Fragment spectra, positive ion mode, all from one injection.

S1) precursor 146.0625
[117.0645, 11] | [118.0642, 30] C8H8N+ (CO lost) | [128.9457, 6] | [143.0452, 7] | [146.0614, 100] C9H8NO+ precursor
Annotation: Best ion formula, uncertain: C9H8NO+. (p = 0.51). tR 72 s.

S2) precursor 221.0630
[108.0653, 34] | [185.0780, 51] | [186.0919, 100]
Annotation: C10H10ClN4+; most likely C10H9ClN4 as [M+H]+. No structure assigned. A better scan would help confirm this. (p = 0.90). tR 69 s.
Candidates for C10H9ClN4 [M+H]+, with the chance of each: 0.26 4-N-(6-chloropyridazin-3-yl)benzene-1,4-diamine, Nc1ccc(Nc2ccc(Cl)nn2)cc1; 0.04 4-N-(5-chloropyrimidin-2-yl)benzene-1,4-diamine, Nc1ccc(Nc2ncc(Cl)cn2)cc1; 0.03 Nc1ccc(Nc2nccc(Cl)n2)cc1 (in silico); 0.67 not listed

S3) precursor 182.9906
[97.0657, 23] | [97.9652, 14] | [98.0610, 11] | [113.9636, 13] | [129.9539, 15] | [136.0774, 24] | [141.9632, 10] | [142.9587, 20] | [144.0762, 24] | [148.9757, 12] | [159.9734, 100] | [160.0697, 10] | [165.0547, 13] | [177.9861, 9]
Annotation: Best ion formula, uncertain: C9H4NaOS+. A better scan would help confirm this. Much of the strong signal is not assigned to this ion. tR 73 s.

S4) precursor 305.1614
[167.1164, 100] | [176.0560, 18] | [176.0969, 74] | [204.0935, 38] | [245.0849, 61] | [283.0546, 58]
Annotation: Best ion formula, uncertain: C12H26NaO7+. Another ion of the same compound would help confirm this. tR 121 s.

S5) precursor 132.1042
[86.0976, 69] C5H12N+ (CH2O2 lost) | [87.1178, 7] | [113.9672, 19] | [132.1030, 100] C6H14NO2+ precursor
Annotation: Best ion formula, uncertain: C6H14NO2+. (p = 0.51). tR 121 s.
Candidates for C6H13NO2 [M+H]+, with the chance of each: 0.27 Leucine, CC(C)CC(N)C(=O)O; 0.73 not listed

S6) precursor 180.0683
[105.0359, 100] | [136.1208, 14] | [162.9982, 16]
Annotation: Ion formula C9H10NO3+; adduct and structure open. A better scan would help confirm this. Much of the strong signal is not assigned to this ion. tR 88 s.

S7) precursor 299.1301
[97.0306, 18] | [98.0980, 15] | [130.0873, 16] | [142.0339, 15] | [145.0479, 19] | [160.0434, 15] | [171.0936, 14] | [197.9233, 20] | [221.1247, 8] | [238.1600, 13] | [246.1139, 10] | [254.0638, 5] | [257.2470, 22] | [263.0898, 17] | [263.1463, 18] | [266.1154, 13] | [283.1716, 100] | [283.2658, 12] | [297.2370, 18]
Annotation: Small ions: 98.0980 C6H12N+, 97.0306 C5H5O2+. tR 121 s.

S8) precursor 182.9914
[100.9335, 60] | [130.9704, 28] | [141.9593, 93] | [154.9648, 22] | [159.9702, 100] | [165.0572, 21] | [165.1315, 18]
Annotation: Likely inorganic or metal-containing ion. A better scan would help confirm this. (p = 0.68). tR 76 s.

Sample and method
Species: Homo sapiens
Acquired on: maXis
Preparation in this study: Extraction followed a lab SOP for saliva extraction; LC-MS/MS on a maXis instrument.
Study design: Cultures of human cells and their media were analysed by LC-MS on a maXis instrument.
This injection: material: cell culture; method: maXis
Study: Human cell cultures
